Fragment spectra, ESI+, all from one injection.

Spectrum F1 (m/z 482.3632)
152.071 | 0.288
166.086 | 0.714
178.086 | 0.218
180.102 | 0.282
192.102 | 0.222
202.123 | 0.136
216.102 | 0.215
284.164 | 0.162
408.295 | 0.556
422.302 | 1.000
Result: Low-mass fragments fit 152.071 C8H10NO2+. It comes off at 8.8 min.

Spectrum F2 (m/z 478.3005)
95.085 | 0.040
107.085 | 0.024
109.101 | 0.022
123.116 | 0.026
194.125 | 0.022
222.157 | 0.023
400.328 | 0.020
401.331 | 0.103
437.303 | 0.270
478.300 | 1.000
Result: Low-mass fragments fit 109.101 C8H13+, 107.085 C8H11+, 95.085 C7H11+. It comes off at 8.9 min.

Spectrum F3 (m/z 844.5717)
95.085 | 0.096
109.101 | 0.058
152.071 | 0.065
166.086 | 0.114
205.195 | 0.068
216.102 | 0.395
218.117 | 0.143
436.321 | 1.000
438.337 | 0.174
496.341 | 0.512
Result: Low-mass fragments fit 166.086 C9H12NO2+, 152.071 C8H10NO2+, 109.101 C8H13+, 95.085 C7H11+. It comes off at 9.0 min.

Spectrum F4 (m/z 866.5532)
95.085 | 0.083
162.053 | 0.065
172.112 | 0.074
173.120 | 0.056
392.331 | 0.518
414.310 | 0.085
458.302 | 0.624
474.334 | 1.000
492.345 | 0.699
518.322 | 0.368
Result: Low-mass fragments fit 172.112 C12H14N+, 95.085 C7H11+. It comes off at 9.0 min.

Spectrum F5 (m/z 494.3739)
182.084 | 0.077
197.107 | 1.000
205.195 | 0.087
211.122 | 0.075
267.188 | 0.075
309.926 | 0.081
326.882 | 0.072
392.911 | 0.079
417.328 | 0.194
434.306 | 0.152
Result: Formula candidates: C31H48N3O2+, score 0.28. It comes off at 9.1 min.

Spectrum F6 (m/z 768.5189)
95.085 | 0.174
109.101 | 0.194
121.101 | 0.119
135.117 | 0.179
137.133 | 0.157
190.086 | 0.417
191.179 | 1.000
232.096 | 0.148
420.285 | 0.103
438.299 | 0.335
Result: Low-mass fragments fit 137.133 C10H17+, 109.101 C8H13+, 95.085 C7H11+. It comes off at 9.2 min.

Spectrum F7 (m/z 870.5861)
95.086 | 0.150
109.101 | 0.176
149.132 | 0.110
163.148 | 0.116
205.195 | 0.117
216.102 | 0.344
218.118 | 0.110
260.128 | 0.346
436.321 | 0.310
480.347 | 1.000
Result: Low-mass fragments fit 163.148 C12H19+, 149.132 C11H17+, 109.101 C8H13+, 95.086 C7H11+. It comes off at 9.4 min.

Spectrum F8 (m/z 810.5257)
93.070 | 0.122 C7H9+
95.085 | 0.245 C7H11+
109.101 | 0.200 C8H13+
133.101 | 0.113
135.117 | 0.097
152.070 | 0.157 C8H10NO2+
191.179 | 0.185 C14H23+
216.102 | 0.793 C13H14NO2+
218.118 | 0.292 C13H16NO2+
422.305 | 1.000 C28H40NO2+
Result: Ion formula probably C44H77NO10P+. It comes off at 9.5 min.

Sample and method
Source given for the study: environmental samples
Instrument: Q Exactive
Method: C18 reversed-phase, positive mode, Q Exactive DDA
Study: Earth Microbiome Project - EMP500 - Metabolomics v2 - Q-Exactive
